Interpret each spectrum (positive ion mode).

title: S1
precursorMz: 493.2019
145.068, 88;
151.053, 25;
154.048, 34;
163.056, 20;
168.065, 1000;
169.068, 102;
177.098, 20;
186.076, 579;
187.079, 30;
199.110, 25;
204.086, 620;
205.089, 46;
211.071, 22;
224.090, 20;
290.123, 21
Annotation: Ion formula probably C20H33N2O12+. (p = 0.80). It comes off at 1.9 min.
Peaks:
m/z 204.086 C8H14NO5+
m/z 186.076 C8H12NO4+
m/z 168.065 C8H10NO3+

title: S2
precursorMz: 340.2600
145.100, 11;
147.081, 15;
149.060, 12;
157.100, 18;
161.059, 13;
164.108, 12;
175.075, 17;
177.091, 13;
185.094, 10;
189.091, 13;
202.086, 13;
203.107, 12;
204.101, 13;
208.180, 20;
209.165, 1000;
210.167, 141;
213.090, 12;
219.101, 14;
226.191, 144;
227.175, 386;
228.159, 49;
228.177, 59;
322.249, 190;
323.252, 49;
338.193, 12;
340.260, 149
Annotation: [M+H]+ of C18H33N3O3; best candidate, uncertain: O=C1CCCCCNC(=O)CCCCCNC(=O)CCCCCN1. (p = 0.63). It comes off at 2.8 min.
Ranked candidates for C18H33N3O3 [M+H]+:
O=C1CCCCCNC(=O)CCCCCNC(=O)CCCCCN1: 0.63
none of these: 0.37
Peaks:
m/z 340.260 C18H34N3O3+ precursor
m/z 322.249 C18H32N3O2+ (H2O lost)
m/z 228.159 C12H22NO3+
m/z 227.175 C12H23N2O2+
m/z 226.191 C12H24N3O+
m/z 209.165 C12H21N2O+

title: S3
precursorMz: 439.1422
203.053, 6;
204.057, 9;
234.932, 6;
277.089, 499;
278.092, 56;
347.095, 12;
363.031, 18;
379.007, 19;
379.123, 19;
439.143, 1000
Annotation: C15H28NaO13+; most likely C15H28O13 as [M+Na]+. No structure assigned. Class: Glycerolipids. (p = 0.86). It comes off at 0.7 min.
Peaks:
m/z 439.143 C15H28NaO13+ precursor
m/z 277.089 C9H18NaO8+

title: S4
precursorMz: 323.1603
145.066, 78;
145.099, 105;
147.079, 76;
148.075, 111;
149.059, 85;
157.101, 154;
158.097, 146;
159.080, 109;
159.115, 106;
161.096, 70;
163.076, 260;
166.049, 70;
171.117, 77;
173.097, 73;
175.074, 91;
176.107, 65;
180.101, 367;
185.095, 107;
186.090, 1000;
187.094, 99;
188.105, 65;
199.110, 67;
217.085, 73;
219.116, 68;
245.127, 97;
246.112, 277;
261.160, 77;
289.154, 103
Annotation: By mass alone: 171.117 C13H15+, 157.101 C12H13+. Candidate ion formulas, none certain: C16H23N2O5+ (score 0.31, explains 69%). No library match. It comes off at 3.5 min.

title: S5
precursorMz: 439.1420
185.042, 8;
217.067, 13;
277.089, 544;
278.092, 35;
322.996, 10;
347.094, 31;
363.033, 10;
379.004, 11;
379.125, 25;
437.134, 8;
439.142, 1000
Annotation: C15H28NaO13+; most likely C15H28O13 as [M+Na]+. No structure assigned. Class: Glycerolipids. (p = 0.86). It comes off at 0.7 min.
Peaks:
m/z 439.142 C15H28NaO13+ precursor
m/z 347.094 C12H20NaO10+ (C3H8O3 lost)
m/z 277.089 C9H18NaO8+

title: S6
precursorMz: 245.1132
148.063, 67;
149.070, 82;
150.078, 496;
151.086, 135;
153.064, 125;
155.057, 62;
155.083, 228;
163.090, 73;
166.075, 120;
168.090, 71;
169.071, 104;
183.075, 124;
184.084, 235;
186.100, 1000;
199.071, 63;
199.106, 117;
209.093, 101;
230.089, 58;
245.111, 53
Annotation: [M+H]+ of C10H16N2O5, probably Palythine, COC1=C(NCC(=O)O)CC(O)(CO)CC1=N. Class: Carboxylic acids and derivatives. (p = 0.79). It comes off at 0.8 min.
Ranked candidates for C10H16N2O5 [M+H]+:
Palythine, COC1=C(NCC(=O)O)CC(O)(CO)CC1=N: 0.79
none of these: 0.21
Peaks:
m/z 245.111 C10H17N2O5+ precursor
m/z 199.106 C9H15N2O3+ (CH2O2 lost)
m/z 199.071 C8H11N2O4+ (C2H6O lost)
m/z 184.084 C8H12N2O3+•
m/z 183.075 C8H11N2O3+ (C2H6O2 lost)
m/z 151.086 C8H11N2O+ (C2H6O4 lost)
m/z 150.078 C8H10N2O+•
m/z 149.070 C8H9N2O+ (C2H8O4 lost)

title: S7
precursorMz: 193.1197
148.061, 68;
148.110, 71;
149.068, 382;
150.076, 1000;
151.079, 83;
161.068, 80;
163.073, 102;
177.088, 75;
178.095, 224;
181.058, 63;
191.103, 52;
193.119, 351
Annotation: C8H13N6+; most likely C8H12N6 as [M+H]+. No structure assigned. (p = 0.79). It comes off at 2.0 min.
Peaks:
m/z 193.119 C8H13N6+ precursor
m/z 178.095 C7H10N6+•
m/z 177.088 C7H9N6+ (CH4 lost)
m/z 163.073 C6H7N6+ (C2H6 lost)
m/z 150.076 C6H8N5+ (C2H5N lost)
m/z 149.068 C6H7N5+•
m/z 148.061 C6H6N5+ (C2H7N lost)

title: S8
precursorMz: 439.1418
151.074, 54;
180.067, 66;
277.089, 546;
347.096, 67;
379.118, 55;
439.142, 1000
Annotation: C15H28NaO13+; most likely C15H28O13 as [M+Na]+. No structure assigned. (p = 0.83). It comes off at 0.8 min.
Ranked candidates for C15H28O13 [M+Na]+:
OCC(O)COC1OC(CO)C(OC2OC(CO)C(O)C(O)C2O)C(O)C1O: 0.37
OCC(O)COC1OC(C(O)CO)C(O)C1OC1OC(CO)C(O)C(O)C1O: 0.06
OCC(O)COC1OC(COC2OC(CO)C(O)C(O)C2O)C(O)C(O)C1O: 0.05
OCC(CO)OC1OC(CO)C(OC2OC(CO)C(O)C(O)C2O)C(O)C1O: 0.05
none of these: 0.47
Peaks:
m/z 439.142 C15H28NaO13+ precursor
m/z 379.118 C13H24NaO11+ (C2H4O2 lost)
m/z 347.096 C14H19O10+ (CH9NaO3 lost)
m/z 277.089 C9H18NaO8+
m/z 151.074 C9H11O2+

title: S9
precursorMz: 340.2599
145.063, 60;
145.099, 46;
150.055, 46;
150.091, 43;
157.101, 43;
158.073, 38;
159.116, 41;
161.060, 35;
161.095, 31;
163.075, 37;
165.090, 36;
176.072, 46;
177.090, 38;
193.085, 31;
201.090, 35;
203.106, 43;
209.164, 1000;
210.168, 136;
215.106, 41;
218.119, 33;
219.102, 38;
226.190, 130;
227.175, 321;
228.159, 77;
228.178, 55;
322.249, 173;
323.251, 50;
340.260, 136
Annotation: [M+H]+ of C18H33N3O3; best candidate, uncertain: O=C1CCCCCNC(=O)CCCCCNC(=O)CCCCCN1. (p = 0.59). It comes off at 2.8 min.
Ranked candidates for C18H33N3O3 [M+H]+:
O=C1CCCCCNC(=O)CCCCCNC(=O)CCCCCN1: 0.59
none of these: 0.41
Peaks:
m/z 340.260 C18H34N3O3+ precursor
m/z 322.249 C18H32N3O2+ (H2O lost)
m/z 228.159 C12H22NO3+
m/z 227.175 C12H23N2O2+
m/z 226.190 C12H24N3O+
m/z 209.164 C12H21N2O+
m/z 159.116 C12H15+
m/z 157.101 C12H13+
m/z 150.091 C9H12NO+
m/z 150.055 C8H8NO2+

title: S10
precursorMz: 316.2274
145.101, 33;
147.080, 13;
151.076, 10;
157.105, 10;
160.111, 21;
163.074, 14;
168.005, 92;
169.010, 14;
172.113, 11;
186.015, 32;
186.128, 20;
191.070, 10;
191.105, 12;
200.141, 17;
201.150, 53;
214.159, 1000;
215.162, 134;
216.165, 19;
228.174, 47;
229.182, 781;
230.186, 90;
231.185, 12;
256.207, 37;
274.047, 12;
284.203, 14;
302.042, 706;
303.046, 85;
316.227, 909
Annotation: Ion formula probably C20H30NO2+. This spectrum alone may not be enough to confirm it. (p = 0.56). It comes off at 5.1 min.
Peaks:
m/z 316.227 C20H30NO2+ precursor
m/z 229.182 C16H23N+•
m/z 228.174 C16H22N+ (C4H8O2 lost)
m/z 214.159 C15H20N+

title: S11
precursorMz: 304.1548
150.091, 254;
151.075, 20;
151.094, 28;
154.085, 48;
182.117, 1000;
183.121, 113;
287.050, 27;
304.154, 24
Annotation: [M+H]+ of C17H21NO4, probably Cocaine, COC(=O)C1C(OC(=O)c2ccccc2)CC2CCC1N2C. (p = 0.80). It comes off at 3.8 min.
Ranked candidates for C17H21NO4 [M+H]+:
Cocaine, COC(=O)C1C(OC(=O)c2ccccc2)CC2CCC1N2C: 0.80
COC(=O)C1(OC(=O)c2ccccc2)CC2CCC(C1)N2C: 0.04
none of these: 0.16
Peaks:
m/z 304.154 C17H22NO4+ precursor
m/z 182.117 C10H16NO2+ from *C1CC2CCC(C1C(=O)OC)N2C
m/z 154.085 C8H12NO2+
m/z 150.091 C9H12NO+

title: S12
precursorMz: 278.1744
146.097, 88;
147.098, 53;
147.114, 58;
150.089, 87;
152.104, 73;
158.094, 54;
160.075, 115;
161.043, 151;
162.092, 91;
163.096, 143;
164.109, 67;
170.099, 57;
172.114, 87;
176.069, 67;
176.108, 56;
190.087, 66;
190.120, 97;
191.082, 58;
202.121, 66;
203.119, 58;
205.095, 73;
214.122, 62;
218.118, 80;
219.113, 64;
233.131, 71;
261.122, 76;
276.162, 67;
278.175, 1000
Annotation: C16H24NO3+; most likely C16H23NO3 as [M+H]+. No structure assigned. It comes off at 1.8 min.

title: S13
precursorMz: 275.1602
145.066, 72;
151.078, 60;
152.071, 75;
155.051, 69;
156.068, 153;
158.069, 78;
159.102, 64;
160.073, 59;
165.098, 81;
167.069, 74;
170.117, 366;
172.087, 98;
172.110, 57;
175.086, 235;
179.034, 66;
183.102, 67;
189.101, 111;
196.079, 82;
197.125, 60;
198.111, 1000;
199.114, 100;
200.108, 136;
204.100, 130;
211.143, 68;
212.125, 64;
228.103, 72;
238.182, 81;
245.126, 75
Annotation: Ion formula probably C12H23N2O5+. (p = 0.58). It comes off at 2.6 min.
Peaks:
m/z 211.143 C11H19N2O2+ (CH2O2 + H2O lost)
m/z 198.111 C10H16NO3+ (C2H7NO2 lost)
m/z 189.101 C11H13N2O+ (CH10O4 lost)
m/z 175.086 C10H11N2O+
m/z 170.117 C9H16NO2+
m/z 167.069 C9H11O3+
m/z 156.068 C10H8N2+•

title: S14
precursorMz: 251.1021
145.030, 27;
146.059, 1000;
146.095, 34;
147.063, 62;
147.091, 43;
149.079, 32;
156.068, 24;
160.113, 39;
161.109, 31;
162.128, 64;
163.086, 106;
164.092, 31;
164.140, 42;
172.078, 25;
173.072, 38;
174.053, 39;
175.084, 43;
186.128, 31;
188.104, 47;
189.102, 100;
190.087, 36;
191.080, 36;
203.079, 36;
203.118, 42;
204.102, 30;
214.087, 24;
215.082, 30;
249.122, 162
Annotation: C12H15N2O4+; most likely C12H14N2O4 as [M+H]+. No structure assigned. A better scan would help confirm this. (p = 0.72). It comes off at 1.8 min.
Peaks:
m/z 189.102 C11H13N2O+ (CH2O3 lost)
m/z 163.086 C9H11N2O+ (C3H4O3 lost)
m/z 147.091 C9H11N2+
m/z 146.059 C9H8NO+

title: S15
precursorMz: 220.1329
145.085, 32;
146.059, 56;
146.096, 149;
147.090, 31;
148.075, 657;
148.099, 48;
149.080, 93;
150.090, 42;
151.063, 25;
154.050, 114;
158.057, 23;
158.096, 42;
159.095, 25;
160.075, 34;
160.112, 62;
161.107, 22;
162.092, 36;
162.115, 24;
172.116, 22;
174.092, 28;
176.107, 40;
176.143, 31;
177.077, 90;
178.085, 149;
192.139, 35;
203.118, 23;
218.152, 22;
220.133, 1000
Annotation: C13H18NO2+; most likely C13H17NO2 as [M+H]+. No structure assigned. (p = 0.71). It comes off at 1.7 min.
Peaks:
m/z 220.133 C13H18NO2+ precursor
m/z 178.085 C10H12NO2+ (C3H6 lost)
m/z 177.077 C10H11NO2+•
m/z 176.143 C12H18N+ (CO2 lost)
m/z 176.107 C11H14NO+ (C2H4O lost)
m/z 160.112 C11H14N+ (C2H4O2 lost)
m/z 160.075 C10H10NO+ (C3H8O lost)
m/z 158.096 C11H12N+ (C2H6O2 lost)
m/z 150.090 C9H12NO+ (C4H6O lost)
m/z 148.075 C9H10NO+ (C4H8O lost)
m/z 146.096 C10H12N+ (C3H6O2 lost)
m/z 146.059 C9H8NO+ (C4H10O lost)

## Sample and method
Species: Synechococcus sp.
Instrument: maXis
Material: seawater DOM plus 45 ug algae extract (high algae proportion)
Method: positive mode, MS2, maXis
Extract: PPL solid phase extract in 50% methanol
Dataset: DOM LCMS Interlab Ring Trial - Lab 10
